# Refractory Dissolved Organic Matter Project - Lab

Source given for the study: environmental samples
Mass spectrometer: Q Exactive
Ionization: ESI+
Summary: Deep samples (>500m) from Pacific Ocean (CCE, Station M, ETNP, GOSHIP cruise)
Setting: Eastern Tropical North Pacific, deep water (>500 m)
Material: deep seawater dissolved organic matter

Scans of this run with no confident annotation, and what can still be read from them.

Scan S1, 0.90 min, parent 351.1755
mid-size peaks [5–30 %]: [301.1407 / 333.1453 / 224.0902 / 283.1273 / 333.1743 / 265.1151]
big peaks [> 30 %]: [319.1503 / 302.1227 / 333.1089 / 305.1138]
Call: Best ion formula, uncertain: C14H27N2O8+. Another ion of the same compound would help confirm this.

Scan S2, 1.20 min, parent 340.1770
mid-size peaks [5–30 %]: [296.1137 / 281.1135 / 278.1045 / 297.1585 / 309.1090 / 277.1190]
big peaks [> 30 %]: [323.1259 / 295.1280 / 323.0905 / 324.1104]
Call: Best ion formula, uncertain: C14H28NO8+. The selected precursor is its M+2 isotope peak.

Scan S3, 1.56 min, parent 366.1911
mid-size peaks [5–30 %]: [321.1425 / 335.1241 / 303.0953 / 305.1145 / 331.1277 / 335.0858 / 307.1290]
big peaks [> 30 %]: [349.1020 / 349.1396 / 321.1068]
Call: Not annotated.

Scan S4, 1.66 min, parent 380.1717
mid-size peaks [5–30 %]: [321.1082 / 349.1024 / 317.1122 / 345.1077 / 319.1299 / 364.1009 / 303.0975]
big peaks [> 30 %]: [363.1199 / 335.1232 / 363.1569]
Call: Not annotated.

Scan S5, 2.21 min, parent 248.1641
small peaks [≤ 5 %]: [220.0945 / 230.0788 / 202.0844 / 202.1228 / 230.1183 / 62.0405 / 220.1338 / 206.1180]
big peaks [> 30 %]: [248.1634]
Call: Composition C15H22NO2+; not identified further. Another ion of the same compound would help confirm this.

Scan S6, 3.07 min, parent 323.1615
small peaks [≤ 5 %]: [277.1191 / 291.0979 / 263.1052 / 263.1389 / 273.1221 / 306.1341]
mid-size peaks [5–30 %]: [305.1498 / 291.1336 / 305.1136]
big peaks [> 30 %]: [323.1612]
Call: Losses from the precursor: H2O to 305.1498, CH4O to 291.1336, C2H6O to 277.1191, C2H4O2 to 263.1389.

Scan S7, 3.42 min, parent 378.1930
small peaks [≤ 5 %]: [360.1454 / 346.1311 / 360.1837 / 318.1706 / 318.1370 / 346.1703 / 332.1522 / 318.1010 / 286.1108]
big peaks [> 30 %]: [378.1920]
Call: Losses from the precursor: C2H4O2 to 318.1706.

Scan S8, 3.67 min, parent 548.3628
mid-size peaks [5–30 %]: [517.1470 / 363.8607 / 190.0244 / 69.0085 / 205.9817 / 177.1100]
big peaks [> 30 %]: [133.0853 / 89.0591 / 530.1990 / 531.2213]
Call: Composition C24H54NO12+; not identified further. A better scan would help confirm this.
